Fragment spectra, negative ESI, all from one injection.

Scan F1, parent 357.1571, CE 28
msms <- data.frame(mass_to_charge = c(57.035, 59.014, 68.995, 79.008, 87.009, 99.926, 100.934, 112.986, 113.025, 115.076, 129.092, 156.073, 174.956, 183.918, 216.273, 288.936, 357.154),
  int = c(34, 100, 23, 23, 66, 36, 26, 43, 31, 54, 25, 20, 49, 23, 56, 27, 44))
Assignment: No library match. Formula: undetermined. By mass alone: 129.092 C7H13O2-, 115.076 C6H11O2-, 113.025 C5H5O3-, 87.009 C3H3O3-, 59.014 C2H3O2-, 57.035 C3H5O-. The spectrum may be mixed. tR 2.7 min.

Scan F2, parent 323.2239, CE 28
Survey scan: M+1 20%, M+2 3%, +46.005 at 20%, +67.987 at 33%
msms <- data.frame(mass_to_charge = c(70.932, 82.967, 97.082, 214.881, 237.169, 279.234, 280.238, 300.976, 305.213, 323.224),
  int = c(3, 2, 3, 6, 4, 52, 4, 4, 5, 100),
  label = c(NA, NA, NA, NA, NA, "C18H31O2- (loss of CO2)", NA, NA, "C19H29O3- (loss of H2O)", "C19H31O4- precursor"))
Assignment: Ion formula probably C19H31O4-. This scan alone may not settle the call. Estimated probability 0.79. tR 2.8 min.

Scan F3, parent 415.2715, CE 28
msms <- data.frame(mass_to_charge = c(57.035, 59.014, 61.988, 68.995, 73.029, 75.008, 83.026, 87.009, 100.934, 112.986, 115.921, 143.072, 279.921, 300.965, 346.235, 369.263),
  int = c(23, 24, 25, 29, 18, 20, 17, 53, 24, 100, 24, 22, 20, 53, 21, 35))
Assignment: Ion formula probably C22H39O7-. This scan alone may not settle the call. Much of the strong signal is not assigned to this ion. The spectrum may be mixed. tR 2.8 min.

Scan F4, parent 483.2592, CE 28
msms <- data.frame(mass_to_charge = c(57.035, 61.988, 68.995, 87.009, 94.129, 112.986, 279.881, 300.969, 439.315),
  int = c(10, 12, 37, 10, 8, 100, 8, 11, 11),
  label = c("C3H5O-", NA, "CF3-", "C3H3O3-", NA, "C2F3O2-", NA, NA, NA))
Assignment: Ion formula probably C23H38F3O7-. This ion alone may not settle the call. Estimated probability 0.56. The spectrum may be mixed. tR 2.8 min.

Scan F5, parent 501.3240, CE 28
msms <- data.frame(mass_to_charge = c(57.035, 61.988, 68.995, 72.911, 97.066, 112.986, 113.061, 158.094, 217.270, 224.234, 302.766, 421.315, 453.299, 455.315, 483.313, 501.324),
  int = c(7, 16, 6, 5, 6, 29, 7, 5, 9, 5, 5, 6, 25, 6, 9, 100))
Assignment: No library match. Formula: undetermined. Precursor loses H2O to 483.313. By mass alone: 113.061 C6H9O2-, 97.066 C6H9O-, 57.035 C3H5O-. The spectrum may be mixed. tR 2.8 min.

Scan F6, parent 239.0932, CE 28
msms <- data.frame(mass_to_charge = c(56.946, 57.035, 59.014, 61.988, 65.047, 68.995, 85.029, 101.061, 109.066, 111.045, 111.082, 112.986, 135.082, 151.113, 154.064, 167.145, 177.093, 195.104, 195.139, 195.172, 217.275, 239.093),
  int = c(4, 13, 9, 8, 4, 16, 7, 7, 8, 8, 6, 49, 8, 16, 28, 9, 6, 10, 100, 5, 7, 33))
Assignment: Ion C12H15O5-, likely [M-H]- of C12H16O5; structure open. Much of the strong signal is not assigned to this ion. The spectrum may be mixed. tR 2.9 min.

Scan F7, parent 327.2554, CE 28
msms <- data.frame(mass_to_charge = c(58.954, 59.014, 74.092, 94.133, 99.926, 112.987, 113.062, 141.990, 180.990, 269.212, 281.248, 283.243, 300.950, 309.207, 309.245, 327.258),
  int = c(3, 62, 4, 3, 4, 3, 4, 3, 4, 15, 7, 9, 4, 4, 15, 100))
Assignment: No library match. Tentative formulas, best first: C19H35O4- (50% of fragment height). Assuming C19H35O4-: fragments: 309.245 C19H33O3-, 281.248 C18H33O2-, 269.212 C16H29O3-, 113.062 C6H9O2-, 59.014 C2H3O2-. The spectrum may be mixed. tR 2.9 min.

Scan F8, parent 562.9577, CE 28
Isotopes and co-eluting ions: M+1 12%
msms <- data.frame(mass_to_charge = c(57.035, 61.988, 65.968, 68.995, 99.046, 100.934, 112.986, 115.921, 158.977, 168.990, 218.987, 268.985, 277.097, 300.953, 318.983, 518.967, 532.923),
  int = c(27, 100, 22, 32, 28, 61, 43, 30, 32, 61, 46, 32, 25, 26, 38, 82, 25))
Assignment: Likely inorganic or metal-containing ion. Estimated probability 0.80. tR 2.9 min.

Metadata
Source: Mus musculus
Instrument: Thermo Q Exactive HF hybrid Orbitrap
Sample: material: liver; medium: standard chow diet
Title: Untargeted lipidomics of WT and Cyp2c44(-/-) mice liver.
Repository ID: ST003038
